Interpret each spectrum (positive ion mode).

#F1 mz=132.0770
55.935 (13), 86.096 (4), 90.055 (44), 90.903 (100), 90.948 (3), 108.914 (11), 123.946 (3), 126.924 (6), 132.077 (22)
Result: Composition C4H10N3O2+; not identified further. This scan alone may not settle the call. Some main peaks are unassigned, so the spectrum may be mixed. It comes off at 1.1 min. Energy setting: 40.

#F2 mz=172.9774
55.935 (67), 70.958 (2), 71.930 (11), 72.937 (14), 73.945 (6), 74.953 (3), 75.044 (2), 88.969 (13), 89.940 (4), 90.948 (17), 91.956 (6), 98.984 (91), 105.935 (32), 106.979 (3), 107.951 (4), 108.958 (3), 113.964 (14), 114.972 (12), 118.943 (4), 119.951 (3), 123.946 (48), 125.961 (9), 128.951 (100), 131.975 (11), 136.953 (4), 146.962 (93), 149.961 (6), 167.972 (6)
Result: Likely inorganic or metal-containing ion. It comes off at 1.0 min. Energy setting: 40.

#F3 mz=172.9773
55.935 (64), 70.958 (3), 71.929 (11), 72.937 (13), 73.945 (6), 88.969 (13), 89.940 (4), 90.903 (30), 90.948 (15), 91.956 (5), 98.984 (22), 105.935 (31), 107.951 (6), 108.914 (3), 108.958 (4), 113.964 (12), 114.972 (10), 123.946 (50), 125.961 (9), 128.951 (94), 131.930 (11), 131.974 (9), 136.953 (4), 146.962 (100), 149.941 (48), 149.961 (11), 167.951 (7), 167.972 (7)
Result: Likely inorganic or metal-containing ion. It comes off at 1.0 min. Energy setting: 40.

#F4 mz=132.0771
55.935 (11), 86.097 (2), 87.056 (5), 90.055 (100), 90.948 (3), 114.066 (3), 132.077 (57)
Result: Likely Creatine, CN(CC(=O)O)C(=N)N (C4H9N3O2, [M+H]+). Class: Carboxylic acids and derivatives. It comes off at 0.9 min. Energy setting: 40.
Peaks:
- 132.077 C4H10N3O2+ (precursor)
- 90.055 C3H8NO2+ loss of CH2N2
- 87.056 C3H7N2O+ loss of CH3NO
Chance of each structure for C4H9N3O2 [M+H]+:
- Creatine, CN(CC(=O)O)C(=N)N, p=0.84
- something else, p=0.16

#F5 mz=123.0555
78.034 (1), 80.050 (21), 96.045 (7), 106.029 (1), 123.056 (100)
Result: Likely Nicotinamide, NC(=O)c1cccnc1 (C6H6N2O, [M+H]+). Class: Pyridines and derivatives. It comes off at 0.9 min. Energy setting: 40.
Peaks:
- 123.056 C6H7N2O+ (precursor)
- 106.029 C6H4NO+ loss of NH3
- 96.045 C5H6NO+ loss of HCN
- 80.050 C5H6N+ loss of HNCO
- 78.034 C5H4N+ loss of CH3NO
Chance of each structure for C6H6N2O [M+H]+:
- Nicotinamide, NC(=O)c1cccnc1, p=0.90
- something else, p=0.10

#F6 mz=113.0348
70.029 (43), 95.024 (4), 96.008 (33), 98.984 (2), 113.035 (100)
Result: Likely Uracil, O=c1cc[nH]c(=O)[nH]1 (C4H4N2O2, [M+H]+). Class: Diazines. The spectrum may be mixed. It comes off at 1.0 min. Energy setting: 40.
Peaks:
- 113.035 C4H5N2O2+ (precursor)
- 96.008 C4H2NO2+ loss of NH3
- 95.024 C4H3N2O+ loss of H2O
- 70.029 C3H4NO+ loss of HNCO
Chance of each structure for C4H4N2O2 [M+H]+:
- Uracil, O=c1cc[nH]c(=O)[nH]1, p=0.80
- something else, p=0.20

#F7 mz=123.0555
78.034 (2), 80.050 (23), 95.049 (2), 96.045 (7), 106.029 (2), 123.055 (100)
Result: Likely Nicotinamide, NC(=O)c1cccnc1 (C6H6N2O, [M+H]+). Class: Pyridines and derivatives. It comes off at 1.0 min. Energy setting: 40.
Peaks:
- 123.055 C6H7N2O+ (precursor)
- 106.029 C6H4NO+ loss of NH3
- 96.045 C5H6NO+ loss of HCN
- 80.050 C5H6N+ loss of HNCO
- 78.034 C5H4N+ loss of CH3NO
Chance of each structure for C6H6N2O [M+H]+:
- Nicotinamide, NC(=O)c1cccnc1, p=0.89
- something else, p=0.11

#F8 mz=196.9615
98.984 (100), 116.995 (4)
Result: Likely inorganic or metal-containing ion. This scan alone may not settle the call. It comes off at 1.0 min. Energy setting: 40.

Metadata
Organism or sample type: Mus musculus
MS platform: Thermo Q Exactive HF hybrid Orbitrap
Time: 2 days
Treatment: room temperature control 23 C
Genotype: wild type
Material: brown adipose tissue
Method: positive mode, BEH C18
Study: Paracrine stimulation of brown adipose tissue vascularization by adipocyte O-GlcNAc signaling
